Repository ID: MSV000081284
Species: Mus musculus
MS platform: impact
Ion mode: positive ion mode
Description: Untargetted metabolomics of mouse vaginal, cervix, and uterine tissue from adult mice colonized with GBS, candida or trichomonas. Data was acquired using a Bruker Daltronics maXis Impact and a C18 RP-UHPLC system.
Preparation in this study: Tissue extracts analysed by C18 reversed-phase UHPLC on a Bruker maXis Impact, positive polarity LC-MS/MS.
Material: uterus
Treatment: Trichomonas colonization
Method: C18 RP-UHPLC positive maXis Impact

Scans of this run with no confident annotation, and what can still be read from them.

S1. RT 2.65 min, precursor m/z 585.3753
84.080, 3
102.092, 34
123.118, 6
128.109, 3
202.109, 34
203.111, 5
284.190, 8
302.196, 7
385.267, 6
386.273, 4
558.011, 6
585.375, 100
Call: C30H53N2O9+; most likely C30H52N2O9 as [M+H]+. No structure assigned. Estimated probability 0.72.
Annotated peaks: 84.080: C5H10N+ | 102.092: C5H12NO+ | 123.118: C9H15+ | 202.109: C9H16NO4+ | 284.190: C18H24N2O+• | 302.196: C15H28NO5+ | 585.375: precursor

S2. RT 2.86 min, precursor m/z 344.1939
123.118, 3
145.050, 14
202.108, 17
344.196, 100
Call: Tentative composition C17H27N3NaO3+. This ion alone may not settle the call. Estimated probability 0.69.
Annotated peaks: 123.118: C9H15+ | 145.050: C7H8NNaO+• | 202.108: C10H15N2NaO+• | 344.196: precursor

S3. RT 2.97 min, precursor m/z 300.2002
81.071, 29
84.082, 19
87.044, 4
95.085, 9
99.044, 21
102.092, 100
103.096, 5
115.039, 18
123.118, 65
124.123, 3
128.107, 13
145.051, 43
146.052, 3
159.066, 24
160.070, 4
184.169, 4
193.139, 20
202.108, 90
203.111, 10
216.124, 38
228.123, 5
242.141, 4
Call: Reads as magnesium adduct ion (MgC12H31NO4Na+). Estimated probability 0.56.

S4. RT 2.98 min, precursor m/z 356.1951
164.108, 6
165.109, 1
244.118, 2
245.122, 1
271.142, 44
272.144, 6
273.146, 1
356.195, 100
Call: C18H27N3NaO3+; most likely C18H27N3O3 as [M+Na]+. No structure assigned. This ion alone may not settle the call. Estimated probability 0.85.
Annotated peaks: 164.108: C10H14NO+ (loss of C8H13N2NaO2) | 271.142: C14H20N2NaO2+ (loss of C4H7NO) | 356.195: precursor

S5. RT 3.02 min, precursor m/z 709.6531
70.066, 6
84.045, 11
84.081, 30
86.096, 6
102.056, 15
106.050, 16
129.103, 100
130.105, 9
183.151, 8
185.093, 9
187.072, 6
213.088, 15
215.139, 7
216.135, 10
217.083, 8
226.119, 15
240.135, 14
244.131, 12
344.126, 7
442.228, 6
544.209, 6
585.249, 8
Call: By mass alone: 106.050 C3H8NO3+, 102.056 C4H8NO2+, 86.096 C5H12N+, 84.081 C5H10N+, 84.045 C4H6NO+, 70.066 C4H8N+. Often a marker: 84.081 (lysine or pipecolate immonium); isomers are possible.

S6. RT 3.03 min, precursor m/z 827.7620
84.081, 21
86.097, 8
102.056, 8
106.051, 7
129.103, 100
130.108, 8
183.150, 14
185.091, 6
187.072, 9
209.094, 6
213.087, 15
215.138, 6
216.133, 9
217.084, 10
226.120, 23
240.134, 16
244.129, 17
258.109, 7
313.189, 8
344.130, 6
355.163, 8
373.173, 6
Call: By mass alone: 106.051 C3H8NO3+, 102.056 C4H8NO2+, 86.097 C5H12N+, 84.081 C5H10N+. Often a marker: 84.081 (lysine or pipecolate immonium); isomers are possible.

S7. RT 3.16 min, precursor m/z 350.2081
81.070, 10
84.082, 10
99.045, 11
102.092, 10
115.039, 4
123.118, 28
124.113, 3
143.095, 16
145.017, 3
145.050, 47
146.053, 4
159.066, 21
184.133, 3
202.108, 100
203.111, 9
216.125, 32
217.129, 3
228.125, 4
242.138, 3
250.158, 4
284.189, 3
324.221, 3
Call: C18H28N3O4+; most likely C18H27N3O4 as [M+H]+. No structure assigned. This scan alone may not settle the call. Estimated probability 0.74.
Candidates for C18H27N3O4 [M+H]+, with the chance of each: Leu-Ala-Phe, CC(C)CC(N)C(=O)NC(C)C(=O)NC(Cc1ccccc1)C(=O)O, p=6% | Phe-Ala-Ile, CCC(C)C(NC(=O)C(C)NC(=O)C(N)Cc1ccccc1)C(=O)O, p=6% | Phe-Ile-Ala, CCC(C)C(NC(=O)C(N)Cc1ccccc1)C(=O)NC(C)C(=O)O, p=4% | Ala-Phe-Leu, CC(C)CC(NC(=O)C(Cc1ccccc1)NC(=O)C(C)N)C(=O)O, p=4% | Phe-Leu-Ala, CC(C)CC(NC(=O)C(N)Cc1ccccc1)C(=O)NC(C)C(=O)O, p=4% | none of these, p=76%
Annotated peaks: 81.070: C6H9+ | 84.082: C5H10N+ | 99.045: C5H7O2+ | 102.092: C5H12NO+ | 115.039: C5H7O3+ | 123.118: C9H15+ | 145.050: C6H9O4+ | 159.066: C7H11O4+ (loss of C11H17N3) | 202.108: C9H16NO4+ (loss of C9H12N2) | 216.125: C10H18NO4+ (loss of C8H10N2)

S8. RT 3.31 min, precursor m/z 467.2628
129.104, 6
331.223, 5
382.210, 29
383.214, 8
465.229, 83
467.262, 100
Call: Tentative composition C24H36N4NaO4+. This scan alone may not settle the call.

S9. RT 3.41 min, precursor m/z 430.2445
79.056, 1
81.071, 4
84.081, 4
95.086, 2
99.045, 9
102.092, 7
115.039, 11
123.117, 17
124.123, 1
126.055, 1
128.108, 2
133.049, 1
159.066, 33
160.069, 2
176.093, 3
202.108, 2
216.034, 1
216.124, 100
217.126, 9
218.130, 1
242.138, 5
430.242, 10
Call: [M+H]+ of C21H35NO8, probably COC(=O)CCC(=O)OCCN1C(C)(C)CC(OC(=O)CCC(=O)OC)CC1(C)C. Likely class: Carboxylic acids and derivatives. Estimated probability 0.78.
Candidates for C21H35NO8 [M+H]+, with the chance of each: COC(=O)CCC(=O)OCCN1C(C)(C)CC(OC(=O)CCC(=O)OC)CC1(C)C, p=78% | none of these, p=22%
Annotated peaks: 84.081: C5H10N+ tetrahydropyridinium (piperidine type) | 99.045: C5H7O2+ | 102.092: C5H12NO+ | 115.039: C5H7O3+ (*C(=O)CCC(=O)OC) | 123.117: C9H15+ | 159.066: C7H11O4+ (*CCOC(=O)CCC(=O)OC) | 216.124: C10H18NO4+ | 242.138: C12H20NO4+ (loss of C9H16O4) | 430.242: precursor

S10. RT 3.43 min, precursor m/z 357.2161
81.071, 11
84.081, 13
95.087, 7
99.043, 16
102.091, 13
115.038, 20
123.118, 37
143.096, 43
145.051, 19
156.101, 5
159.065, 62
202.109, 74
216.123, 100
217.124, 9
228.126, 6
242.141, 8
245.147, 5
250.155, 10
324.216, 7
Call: Reads as magnesium adduct ion (MgC17H34N2O2Cl+). Estimated probability 0.51.

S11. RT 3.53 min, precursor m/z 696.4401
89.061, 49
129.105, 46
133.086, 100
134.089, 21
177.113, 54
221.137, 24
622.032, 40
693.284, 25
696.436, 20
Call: [M+NH4]+ of C30H62O16, probably HO-PEG15-OH, OCCOCCOCCOCCOCCOCCOCCOCCOCCOCCOCCOCCOCCOCCOCCO. Estimated probability 0.79.
Candidates for C30H62O16 [M+NH4]+, with the chance of each: HO-PEG15-OH, OCCOCCOCCOCCOCCOCCOCCOCCOCCOCCOCCOCCOCCOCCOCCO, p=79% | none of these, p=21%
Annotated peaks: 89.061: C4H9O2+ (*CCOCCO) | 133.086: C6H13O3+ (*CCOCCOCCO) | 177.113: C8H17O4+ (*CCOCCOCCOCCO) | 696.436: precursor

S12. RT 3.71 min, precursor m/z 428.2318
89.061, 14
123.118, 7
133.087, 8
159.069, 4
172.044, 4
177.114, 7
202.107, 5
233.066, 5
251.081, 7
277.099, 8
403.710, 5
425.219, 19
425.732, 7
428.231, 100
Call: By mass alone: 133.087 C6H13O3+, 123.118 C9H15+, 89.061 C4H9O2+. Often a marker: 133.087 (polyethylene glycol unit), 89.061 (polyethylene glycol unit); isomers are possible.

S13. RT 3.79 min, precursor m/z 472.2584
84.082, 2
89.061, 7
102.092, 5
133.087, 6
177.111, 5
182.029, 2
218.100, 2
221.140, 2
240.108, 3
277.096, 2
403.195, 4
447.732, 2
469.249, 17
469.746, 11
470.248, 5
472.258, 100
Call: By mass alone: 133.087 C6H13O3+, 102.092 C5H12NO+, 89.061 C4H9O2+, 84.082 C5H10N+. Often a marker: 133.087 (polyethylene glycol unit), 89.061 (polyethylene glycol unit); isomers are possible.

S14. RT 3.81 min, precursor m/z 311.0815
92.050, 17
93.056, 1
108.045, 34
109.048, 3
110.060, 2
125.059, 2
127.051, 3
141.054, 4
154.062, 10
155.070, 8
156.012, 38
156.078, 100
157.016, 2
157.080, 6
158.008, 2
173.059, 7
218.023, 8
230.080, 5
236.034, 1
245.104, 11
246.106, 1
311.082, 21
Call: [M+H]+ of C12H14N4O4S, probably Sulfadimethoxine, COc1cc(NS(=O)(=O)c2ccc(N)cc2)nc(OC)n1. Estimated probability 0.79.
Candidates for C12H14N4O4S [M+H]+, with the chance of each: Sulfadimethoxine, COc1cc(NS(=O)(=O)c2ccc(N)cc2)nc(OC)n1, p=79% | sulphamoprine, COc1cc(OC)nc(NS(=O)(=O)c2ccc(N)cc2)n1, p=9% | Sulfadoxine, COc1ncnc(NS(=O)(=O)c2ccc(N)cc2)c1OC, p=5% | none of these, p=7%
Annotated peaks: 92.050: C6H6N+ (*c1ccc(N)cc1) | 108.045: C6H6NO+ | 154.062: C6H8N3O2+ (*Nc1cc(OC)nc(OC)n1) | 156.012: C6H6NO2S+ (*S(=O)(=O)c1ccc(N)cc1) | 156.078: C6H10N3O2+ (*Nc1cc(OC)nc(OC)n1) | 218.023: C6H8N3O4S+ (*S(=O)(=O)Nc1cc(OC)nc(OC)n1) | 245.104: C12H13N4O2+ (loss of H2O2S) | 311.082: precursor

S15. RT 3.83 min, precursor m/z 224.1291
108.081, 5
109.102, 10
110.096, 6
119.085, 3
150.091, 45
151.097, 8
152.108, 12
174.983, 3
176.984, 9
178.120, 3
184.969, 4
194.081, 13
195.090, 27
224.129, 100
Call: Tentative composition C12H18NO3+. Estimated probability 0.81.
Annotated peaks: 108.081: C7H10N+ (loss of C5H8O3) | 109.102: C8H13+ (loss of C4H5NO3) | 110.096: C7H12N+ (loss of C5H6O3) | 119.085: C9H11+ (loss of C3H7NO3) | 150.091: C9H12NO+ (loss of C3H6O2) | 152.108: C9H14NO+ (loss of C3H4O2) | 194.081: C10H12NO3+ (loss of C2H6) | 195.090: C10H13NO3+• | 224.129: precursor

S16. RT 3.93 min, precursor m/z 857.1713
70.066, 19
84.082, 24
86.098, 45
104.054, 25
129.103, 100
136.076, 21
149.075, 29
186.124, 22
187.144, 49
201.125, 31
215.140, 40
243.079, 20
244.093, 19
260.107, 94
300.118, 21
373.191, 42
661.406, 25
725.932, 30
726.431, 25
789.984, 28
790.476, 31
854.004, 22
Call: By mass alone: 86.098 C5H12N+, 70.066 C4H8N+. Often a marker: 86.098 (leucine or isoleucine immonium), 70.066 (proline immonium); isomers are possible.

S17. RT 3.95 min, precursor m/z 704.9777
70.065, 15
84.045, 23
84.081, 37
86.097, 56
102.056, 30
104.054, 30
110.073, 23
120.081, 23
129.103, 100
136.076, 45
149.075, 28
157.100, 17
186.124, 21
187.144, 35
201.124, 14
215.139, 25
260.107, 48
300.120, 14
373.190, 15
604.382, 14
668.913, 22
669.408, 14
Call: By mass alone: 120.081 C8H10N+, 102.056 C4H8NO2+, 86.097 C5H12N+, 84.081 C5H10N+, 84.045 C4H6NO+, 70.065 C4H8N+. Often a marker: 120.081 (phenylalanine immonium), 86.097 (leucine or isoleucine immonium), 84.081 (lysine or pipecolate immonium); isomers are possible.

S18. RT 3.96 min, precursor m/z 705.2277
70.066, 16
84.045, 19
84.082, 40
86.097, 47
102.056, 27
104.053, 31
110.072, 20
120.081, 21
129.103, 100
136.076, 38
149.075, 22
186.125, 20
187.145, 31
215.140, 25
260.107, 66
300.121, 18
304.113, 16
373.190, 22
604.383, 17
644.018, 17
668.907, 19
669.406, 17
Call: By mass alone: 120.081 C8H10N+, 102.056 C4H8NO2+, 86.097 C5H12N+, 84.082 C5H10N+, 84.045 C4H6NO+, 70.066 C4H8N+. Often a marker: 120.081 (phenylalanine immonium), 86.097 (leucine or isoleucine immonium), 84.082 (lysine or pipecolate immonium); isomers are possible.

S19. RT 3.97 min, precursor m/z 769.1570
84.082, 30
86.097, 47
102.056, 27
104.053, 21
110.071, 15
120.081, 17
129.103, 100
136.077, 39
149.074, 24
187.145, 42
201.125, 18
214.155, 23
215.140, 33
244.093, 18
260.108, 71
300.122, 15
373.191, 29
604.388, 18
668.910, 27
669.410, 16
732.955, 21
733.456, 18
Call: By mass alone: 136.077 C8H10NO+, 110.071 C5H8N3+, 102.056 C4H8NO2+, 86.097 C5H12N+, 84.082 C5H10N+. Often a marker: 136.077 (tyrosine immonium), 110.071 (histidine immonium), 86.097 (leucine or isoleucine immonium); isomers are possible.

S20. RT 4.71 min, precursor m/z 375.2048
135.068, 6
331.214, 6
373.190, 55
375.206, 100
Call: Tentative composition C24H27N2O2+. This scan alone may not settle the call.

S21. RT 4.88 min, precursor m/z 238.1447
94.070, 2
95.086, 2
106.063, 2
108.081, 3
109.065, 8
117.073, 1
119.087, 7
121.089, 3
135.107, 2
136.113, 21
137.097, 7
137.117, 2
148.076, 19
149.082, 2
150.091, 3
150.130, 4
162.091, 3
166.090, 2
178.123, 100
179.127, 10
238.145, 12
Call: C13H20NO3+; most likely C13H19NO3 as [M+H]+. No structure assigned. Estimated probability 0.85.
Annotated peaks: 109.065: C7H9O+ (loss of C6H11NO2) | 119.087: C9H11+ (loss of C4H9NO3) | 136.113: C9H14N+ (loss of C4H6O3) | 137.097: C9H13O+ (loss of C4H7NO2) | 148.076: C9H10NO+ (loss of C4H10O2) | 178.123: C11H16NO+ (loss of C2H4O2) | 238.145: precursor

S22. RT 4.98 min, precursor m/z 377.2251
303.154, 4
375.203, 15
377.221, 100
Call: Tentative composition C24H29N2O2+. This scan alone may not settle the call.
